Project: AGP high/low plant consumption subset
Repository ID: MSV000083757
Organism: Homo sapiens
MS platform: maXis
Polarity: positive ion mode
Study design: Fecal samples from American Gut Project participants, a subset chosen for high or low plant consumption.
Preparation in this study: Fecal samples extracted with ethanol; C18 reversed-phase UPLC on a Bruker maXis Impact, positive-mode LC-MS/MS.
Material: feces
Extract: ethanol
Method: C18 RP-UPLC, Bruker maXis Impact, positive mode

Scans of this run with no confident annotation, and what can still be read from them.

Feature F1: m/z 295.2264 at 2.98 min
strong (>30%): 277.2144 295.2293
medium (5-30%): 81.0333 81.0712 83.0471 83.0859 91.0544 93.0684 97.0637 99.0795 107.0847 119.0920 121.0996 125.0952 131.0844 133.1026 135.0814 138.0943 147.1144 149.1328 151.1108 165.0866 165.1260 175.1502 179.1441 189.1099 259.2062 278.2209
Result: Mass differences fit H2O to 277.2144. Formula candidates: C18H31O3+, score 0.95. Under C18H31O3+: main product ions: 277.2144 C18H29O2+, 259.2062 C18H27O+, 151.1108 C10H15O+, 149.1328 C11H17+, 131.0844 C10H11+, 125.0952 C8H13O+, 107.0847 C8H11+, 99.0795 C6H11O+, 97.0637 C6H9O+, 91.0544 C7H7+, 83.0859 C6H11+, 81.0333 C5H5O+. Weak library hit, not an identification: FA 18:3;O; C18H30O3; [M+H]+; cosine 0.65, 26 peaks.

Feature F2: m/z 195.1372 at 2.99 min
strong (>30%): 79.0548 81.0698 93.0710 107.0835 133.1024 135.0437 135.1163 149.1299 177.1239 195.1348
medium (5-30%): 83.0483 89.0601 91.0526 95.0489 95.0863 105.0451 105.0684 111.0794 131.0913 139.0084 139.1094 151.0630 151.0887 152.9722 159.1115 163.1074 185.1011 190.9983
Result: Mass differences fit C2H4O2 to 135.1163.

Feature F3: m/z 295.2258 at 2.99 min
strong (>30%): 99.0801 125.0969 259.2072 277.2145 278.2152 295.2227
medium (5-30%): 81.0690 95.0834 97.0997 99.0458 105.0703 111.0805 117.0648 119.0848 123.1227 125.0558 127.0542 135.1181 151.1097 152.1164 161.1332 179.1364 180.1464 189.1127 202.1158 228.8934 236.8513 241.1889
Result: Mass differences fit H2O to 277.2145.

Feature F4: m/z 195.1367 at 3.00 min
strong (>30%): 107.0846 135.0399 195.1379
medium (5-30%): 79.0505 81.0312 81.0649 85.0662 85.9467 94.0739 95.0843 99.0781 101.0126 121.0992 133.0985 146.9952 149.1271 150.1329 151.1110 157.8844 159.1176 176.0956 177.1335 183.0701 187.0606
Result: The ion is C12H19O2+. This scan alone may not settle the call.

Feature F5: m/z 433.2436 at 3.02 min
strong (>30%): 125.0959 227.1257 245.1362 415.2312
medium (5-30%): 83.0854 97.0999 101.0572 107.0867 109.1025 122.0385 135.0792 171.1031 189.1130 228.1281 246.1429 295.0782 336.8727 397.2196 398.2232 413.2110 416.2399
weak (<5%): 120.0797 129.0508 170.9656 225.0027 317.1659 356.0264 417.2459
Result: The ion is C21H37O9+. This scan alone may not settle the call.

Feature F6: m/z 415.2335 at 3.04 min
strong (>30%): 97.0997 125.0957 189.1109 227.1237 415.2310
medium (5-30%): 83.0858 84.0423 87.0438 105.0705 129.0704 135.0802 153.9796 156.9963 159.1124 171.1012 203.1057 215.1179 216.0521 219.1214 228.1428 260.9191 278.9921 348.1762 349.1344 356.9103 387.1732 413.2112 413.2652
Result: Tentative composition C21H35O8+. This ion alone may not settle the call.

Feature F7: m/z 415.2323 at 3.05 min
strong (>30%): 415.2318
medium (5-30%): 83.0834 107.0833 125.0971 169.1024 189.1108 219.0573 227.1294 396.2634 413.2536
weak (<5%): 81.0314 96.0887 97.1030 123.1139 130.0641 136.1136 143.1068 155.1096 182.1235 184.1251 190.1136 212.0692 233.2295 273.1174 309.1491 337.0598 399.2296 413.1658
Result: The ion is C21H35O8+. This ion alone may not settle the call.

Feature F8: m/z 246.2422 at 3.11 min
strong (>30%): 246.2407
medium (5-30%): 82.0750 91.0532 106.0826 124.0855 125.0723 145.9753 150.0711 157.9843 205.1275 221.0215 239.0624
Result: The ion is C14H32NO2+. This scan alone may not settle the call.

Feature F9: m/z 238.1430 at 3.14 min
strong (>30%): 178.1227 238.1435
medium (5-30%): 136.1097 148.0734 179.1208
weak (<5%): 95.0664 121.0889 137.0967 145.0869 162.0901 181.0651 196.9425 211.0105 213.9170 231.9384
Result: Likely formula C13H19NO3 ([M+H]+, ion C13H20NO3+). This scan alone may not settle the call. Confidence 0.83.
Peaks:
137.0967 C9H13O+ loss of C4H7NO2
162.0901 C10H12NO+ loss of C3H8O2
178.1227 C11H16NO+ loss of C2H4O2
238.1435 C13H20NO3+ precursor

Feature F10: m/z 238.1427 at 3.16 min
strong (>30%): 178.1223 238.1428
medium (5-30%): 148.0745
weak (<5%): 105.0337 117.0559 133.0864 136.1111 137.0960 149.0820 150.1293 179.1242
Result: Likely formula C13H19NO3 ([M+H]+, ion C13H20NO3+). Confidence 0.71.
Peaks:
105.0337 C7H5O+ loss of C6H15NO2
136.1111 C9H14N+ loss of C4H6O3
137.0960 C9H13O+ loss of C4H7NO2
148.0745 C9H10NO+ loss of C4H10O2
178.1223 C11H16NO+ loss of C2H4O2
238.1428 C13H20NO3+ precursor

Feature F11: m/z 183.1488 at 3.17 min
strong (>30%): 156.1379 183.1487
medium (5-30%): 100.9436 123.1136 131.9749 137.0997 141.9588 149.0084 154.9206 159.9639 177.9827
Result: Tentative composition C10H19N2O+. Confidence 0.61.
Peaks:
156.1379 C9H18NO+ loss of HCN
183.1487 C10H19N2O+ precursor

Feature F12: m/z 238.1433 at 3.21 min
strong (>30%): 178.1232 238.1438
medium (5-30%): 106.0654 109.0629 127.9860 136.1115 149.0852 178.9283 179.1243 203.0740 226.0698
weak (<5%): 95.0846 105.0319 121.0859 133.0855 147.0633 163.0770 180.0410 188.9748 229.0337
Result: Tentative composition C13H20NO3+. Confidence 0.87.
Peaks:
95.0846 C7H11+ loss of C6H9NO3
106.0654 C7H8N+ loss of C6H12O3
121.0859 C5H13O3+ loss of C8H7N
136.1115 C9H14N+ loss of C4H6O3
178.1232 C11H16NO+ loss of C2H4O2
238.1438 C13H20NO3+ precursor

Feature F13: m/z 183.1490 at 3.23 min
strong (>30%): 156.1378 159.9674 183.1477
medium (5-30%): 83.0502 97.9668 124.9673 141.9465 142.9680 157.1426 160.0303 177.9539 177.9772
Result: The ion is C10H19N2O+. This scan alone may not settle the call.

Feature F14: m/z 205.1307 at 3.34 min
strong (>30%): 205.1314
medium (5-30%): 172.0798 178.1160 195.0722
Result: The ion is C10H18N2NaO+. This ion alone may not settle the call.

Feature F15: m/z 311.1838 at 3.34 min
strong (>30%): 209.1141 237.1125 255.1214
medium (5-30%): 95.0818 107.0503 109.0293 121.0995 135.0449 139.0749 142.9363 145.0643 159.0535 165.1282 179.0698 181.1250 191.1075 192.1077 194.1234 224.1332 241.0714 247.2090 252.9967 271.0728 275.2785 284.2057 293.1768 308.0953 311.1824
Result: Tentative composition C17H27O5+. This scan alone may not settle the call. Confidence 0.77.
Peaks:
139.0749 C8H11O2+ loss of C9H16O3
145.0643 C10H9O+ loss of C7H18O4
179.0698 C10H11O3+ loss of C7H16O2
237.1125 C13H17O4+ loss of C4H10O
255.1214 C13H19O5+ loss of C4H8
311.1824 C17H27O5+ precursor

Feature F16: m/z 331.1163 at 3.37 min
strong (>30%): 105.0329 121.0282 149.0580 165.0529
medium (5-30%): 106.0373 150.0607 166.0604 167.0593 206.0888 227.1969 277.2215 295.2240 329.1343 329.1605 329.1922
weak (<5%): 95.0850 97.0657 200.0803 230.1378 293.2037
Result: Tentative composition C18H19O6+. This scan alone may not settle the call. Much of the strong signal is not assigned to this ion.

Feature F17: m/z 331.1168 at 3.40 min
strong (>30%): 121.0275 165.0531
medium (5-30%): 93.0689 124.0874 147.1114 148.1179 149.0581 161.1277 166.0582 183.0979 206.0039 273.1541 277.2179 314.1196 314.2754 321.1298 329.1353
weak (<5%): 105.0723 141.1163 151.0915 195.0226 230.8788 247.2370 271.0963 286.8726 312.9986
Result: Likely formula C18H18O6 ([M+H]+, ion C18H19O6+). Confidence 0.80.
Peaks:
93.0689 C7H9+
121.0275 C7H5O2+
271.0963 C16H15O4+ loss of C2H4O2

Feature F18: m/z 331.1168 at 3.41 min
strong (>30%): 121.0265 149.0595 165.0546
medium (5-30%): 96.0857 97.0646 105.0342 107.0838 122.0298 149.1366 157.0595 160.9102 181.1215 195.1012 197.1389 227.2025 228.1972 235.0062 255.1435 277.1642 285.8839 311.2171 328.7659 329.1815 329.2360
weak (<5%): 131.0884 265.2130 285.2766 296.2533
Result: Likely formula C18H18O6 ([M+H]+, ion C18H19O6+). This scan alone may not settle the call. Confidence 0.91.
Peaks:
97.0646 C6H9O+
105.0342 C7H5O+
149.0595 C9H9O2+ loss of C9H10O4
165.0546 C9H9O3+ loss of C9H10O3
195.1012 C11H15O3+ loss of C7H4O3
Structure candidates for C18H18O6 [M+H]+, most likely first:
O=C(OCCOCCOC(=O)c1ccc(O)cc1)c1ccccc1 (in silico) (0.14)
O=C(OCCOCCOC(=O)c1ccccc1O)c1ccccc1 (in silico) (0.03)
not listed (0.83)

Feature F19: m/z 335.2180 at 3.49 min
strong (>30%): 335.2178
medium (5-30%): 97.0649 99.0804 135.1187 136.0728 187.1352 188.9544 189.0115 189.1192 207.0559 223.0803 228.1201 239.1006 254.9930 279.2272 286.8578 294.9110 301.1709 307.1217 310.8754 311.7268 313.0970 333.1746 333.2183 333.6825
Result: No annotation.
